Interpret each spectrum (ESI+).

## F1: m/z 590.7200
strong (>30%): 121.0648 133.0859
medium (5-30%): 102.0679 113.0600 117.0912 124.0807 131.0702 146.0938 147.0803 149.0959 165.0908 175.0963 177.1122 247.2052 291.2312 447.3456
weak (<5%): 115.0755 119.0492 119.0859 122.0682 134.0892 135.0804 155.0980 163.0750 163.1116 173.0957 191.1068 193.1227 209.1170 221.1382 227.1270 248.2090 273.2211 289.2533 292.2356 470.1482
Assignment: Low-mass fragments fit 149.0959 C10H13O+, 133.0859 C6H13O3+, 131.0702 C6H11O3+, 121.0648 C8H9O+, 117.0912 C6H13O2+, 113.0600 C6H9O2+. Often a marker: 133.0859 (polyethylene glycol unit); isomers are possible. Observed at 335 s.

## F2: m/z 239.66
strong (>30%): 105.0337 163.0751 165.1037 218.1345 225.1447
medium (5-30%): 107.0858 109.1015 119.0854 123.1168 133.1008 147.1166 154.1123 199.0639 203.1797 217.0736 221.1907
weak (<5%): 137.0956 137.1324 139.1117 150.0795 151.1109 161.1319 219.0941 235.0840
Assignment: No confident match or formula. Observed at 335 s.

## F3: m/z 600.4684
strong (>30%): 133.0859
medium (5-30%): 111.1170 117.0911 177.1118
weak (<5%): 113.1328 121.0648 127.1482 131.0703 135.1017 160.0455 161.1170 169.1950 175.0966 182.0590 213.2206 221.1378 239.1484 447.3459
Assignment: Low-mass fragments fit 133.0859 C6H13O3+, 117.0911 C6H13O2+, 111.1170 C8H15+. Often a marker: 133.0859 (polyethylene glycol unit); isomers are possible. Observed at 344 s.

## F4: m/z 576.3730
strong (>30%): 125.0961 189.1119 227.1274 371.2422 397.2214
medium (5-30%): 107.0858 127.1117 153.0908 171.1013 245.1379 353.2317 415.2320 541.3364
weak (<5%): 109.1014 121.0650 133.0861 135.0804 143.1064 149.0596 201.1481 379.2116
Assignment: Low-mass fragments fit 171.1013 C9H15O3+, 127.1117 C8H15O+, 125.0961 C8H13O+, 107.0858 C8H11+. Observed at 347 s.

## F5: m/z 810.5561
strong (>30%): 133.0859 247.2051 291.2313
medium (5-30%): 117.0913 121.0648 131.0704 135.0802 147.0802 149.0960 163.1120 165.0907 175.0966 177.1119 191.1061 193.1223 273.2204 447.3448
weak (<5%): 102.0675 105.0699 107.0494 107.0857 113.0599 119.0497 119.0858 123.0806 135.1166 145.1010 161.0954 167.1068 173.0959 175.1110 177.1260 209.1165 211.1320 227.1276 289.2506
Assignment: Low-mass fragments fit 163.1120 C11H15O+, 149.0960 C10H13O+, 135.0802 C9H11O+, 133.0859 C6H13O3+, 131.0704 C6H11O3+, 121.0648 C8H9O+, 117.0913 C6H13O2+. Often a marker: 133.0859 (polyethylene glycol unit); isomers are possible. Observed at 347 s.

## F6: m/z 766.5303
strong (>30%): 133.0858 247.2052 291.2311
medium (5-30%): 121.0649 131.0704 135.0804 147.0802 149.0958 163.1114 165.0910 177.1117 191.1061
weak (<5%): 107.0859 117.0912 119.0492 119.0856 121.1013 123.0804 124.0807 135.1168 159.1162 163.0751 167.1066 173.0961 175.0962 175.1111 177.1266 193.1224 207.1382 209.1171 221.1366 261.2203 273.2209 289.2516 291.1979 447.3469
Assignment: Low-mass fragments fit 163.1114 C11H15O+, 149.0958 C10H13O+, 135.0804 C9H11O+, 133.0858 C6H13O3+, 131.0704 C6H11O3+, 121.0649 C8H9O+. Often a marker: 133.0858 (polyethylene glycol unit); isomers are possible. Observed at 347 s.

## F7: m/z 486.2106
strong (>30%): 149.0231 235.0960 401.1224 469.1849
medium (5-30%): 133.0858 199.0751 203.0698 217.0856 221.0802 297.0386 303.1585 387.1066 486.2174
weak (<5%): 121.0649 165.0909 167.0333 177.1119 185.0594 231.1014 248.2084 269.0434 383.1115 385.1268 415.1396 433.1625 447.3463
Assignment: Low-mass fragments fit 133.0858 C6H13O3+. Observed at 350 s.

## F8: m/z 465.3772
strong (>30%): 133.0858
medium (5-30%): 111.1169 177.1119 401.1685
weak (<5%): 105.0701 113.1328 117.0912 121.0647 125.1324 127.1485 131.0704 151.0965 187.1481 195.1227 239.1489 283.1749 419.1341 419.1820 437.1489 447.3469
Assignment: Low-mass fragments fit 133.0858 C6H13O3+, 111.1169 C8H15+. Often a marker: 133.0858 (polyethylene glycol unit); isomers are possible. Observed at 352 s.

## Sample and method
Listed for the study as a whole: Homo sapiens, Felis catus
Instrument: qExactive
Method: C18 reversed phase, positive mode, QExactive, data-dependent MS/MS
Extract: 70% methanol swab extract
Dataset: Fermentation Festival Samples GNPS
